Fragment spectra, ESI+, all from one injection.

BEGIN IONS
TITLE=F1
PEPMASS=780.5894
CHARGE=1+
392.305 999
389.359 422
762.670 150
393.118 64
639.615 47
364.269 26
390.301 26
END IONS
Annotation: Best ion formula, uncertain: C45H83NO7P+. Estimated probability 0.72. Observed at 3607 s.

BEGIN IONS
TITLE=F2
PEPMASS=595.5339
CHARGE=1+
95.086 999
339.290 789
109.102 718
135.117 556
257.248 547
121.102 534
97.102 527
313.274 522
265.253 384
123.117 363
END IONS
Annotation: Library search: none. No confident formula. Small ions: 135.117 C10H15+, 123.117 C9H15+, 121.102 C9H13+, 109.102 C8H13+, 97.102 C7H13+, 95.086 C7H11+. Observed at 3615 s.

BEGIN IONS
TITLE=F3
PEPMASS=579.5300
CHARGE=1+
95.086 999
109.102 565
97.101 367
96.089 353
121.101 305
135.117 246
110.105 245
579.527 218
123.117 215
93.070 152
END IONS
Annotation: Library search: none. No confident formula. Small ions: 135.117 C10H15+, 123.117 C9H15+, 121.101 C9H13+, 109.102 C8H13+, 97.101 C7H13+, 95.086 C7H11+, 93.070 C7H9+. Observed at 3621 s.

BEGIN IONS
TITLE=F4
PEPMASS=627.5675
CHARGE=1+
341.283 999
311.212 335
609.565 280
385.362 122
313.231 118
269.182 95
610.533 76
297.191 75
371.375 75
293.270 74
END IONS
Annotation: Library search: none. Candidate ion formulas, none certain: C37H75N2O5+ (40% of fragment height). Observed at 3596 s.

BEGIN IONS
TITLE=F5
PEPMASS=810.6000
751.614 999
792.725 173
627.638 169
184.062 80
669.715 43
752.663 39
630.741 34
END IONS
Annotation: Best ion formula, uncertain: C46H85NO8P+. A better scan would help confirm this. Observed at 3614 s.

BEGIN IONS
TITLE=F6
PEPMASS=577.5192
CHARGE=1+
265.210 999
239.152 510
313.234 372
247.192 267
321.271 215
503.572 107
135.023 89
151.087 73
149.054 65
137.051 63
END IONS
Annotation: Ion formula C37H69O4+; adduct and structure open. A better scan would help confirm this. Observed at 3605 s.

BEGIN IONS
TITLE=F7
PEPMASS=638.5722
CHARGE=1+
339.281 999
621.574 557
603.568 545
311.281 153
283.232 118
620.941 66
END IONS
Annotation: Ion formula C39H76NO5+; adduct and structure open. A better scan would help confirm this. Much of the strong signal is not assigned to this ion. Observed at 3627 s.

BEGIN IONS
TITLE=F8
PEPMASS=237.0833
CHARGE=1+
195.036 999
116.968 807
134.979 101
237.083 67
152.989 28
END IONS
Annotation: Likely calcium adduct ion: CaC8H21O3S+. Estimated probability 0.93. Observed at 3621 s.

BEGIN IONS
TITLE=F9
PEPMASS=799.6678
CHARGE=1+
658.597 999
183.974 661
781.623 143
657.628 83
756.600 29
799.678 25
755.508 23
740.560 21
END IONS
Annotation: Best ion formula, uncertain: C46H92N2O6P+. A better scan would help confirm this. Observed at 3605 s.

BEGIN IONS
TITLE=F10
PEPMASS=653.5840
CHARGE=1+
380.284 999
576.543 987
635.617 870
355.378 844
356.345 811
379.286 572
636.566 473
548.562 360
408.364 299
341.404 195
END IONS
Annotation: Best ion formula, uncertain: C39H77N2O5+. This ion alone may not settle the call. Observed at 3621 s.

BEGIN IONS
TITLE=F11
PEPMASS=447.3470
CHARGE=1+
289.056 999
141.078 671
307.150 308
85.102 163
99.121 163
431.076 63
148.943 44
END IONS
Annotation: Best ion formula, uncertain: C28H47O4+. A better scan would help confirm this. Much of the strong signal is not assigned to this ion. Observed at 3595 s.

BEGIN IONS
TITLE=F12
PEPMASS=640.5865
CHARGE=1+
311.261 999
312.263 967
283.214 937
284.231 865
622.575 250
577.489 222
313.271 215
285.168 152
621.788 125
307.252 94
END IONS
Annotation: Best ion formula, uncertain: C39H78NO5+. Observed at 3607 s.

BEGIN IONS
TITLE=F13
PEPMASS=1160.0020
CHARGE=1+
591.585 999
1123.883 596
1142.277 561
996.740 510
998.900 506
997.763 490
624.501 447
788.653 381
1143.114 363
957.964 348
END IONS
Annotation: Best ion formula, uncertain: C70H136NaO10+. This ion alone may not settle the call. Observed at 3594 s.

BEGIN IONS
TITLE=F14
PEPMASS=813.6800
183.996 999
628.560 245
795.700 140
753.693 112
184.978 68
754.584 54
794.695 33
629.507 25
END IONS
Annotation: Best ion formula, uncertain: C47H94N2O6P+. Observed at 3619 s.

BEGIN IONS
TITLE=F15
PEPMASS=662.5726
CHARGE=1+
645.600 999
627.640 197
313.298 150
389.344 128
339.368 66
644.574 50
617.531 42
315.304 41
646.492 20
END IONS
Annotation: Best ion formula, uncertain: C41H76NO5+. A better scan would help confirm this. Much of the strong signal is not assigned to this ion. Observed at 3598 s.

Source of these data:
Species: Mus musculus
Instrument: LTQ Orbitrap Velos
Sample metadata: time: 4 days; material: lung; method: lipidomics LC-MS/MS positive mode, LTQ Orbitrap Velos
Study: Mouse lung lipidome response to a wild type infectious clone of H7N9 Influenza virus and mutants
Tags: omics, lipidomics, H7N9
MassIVE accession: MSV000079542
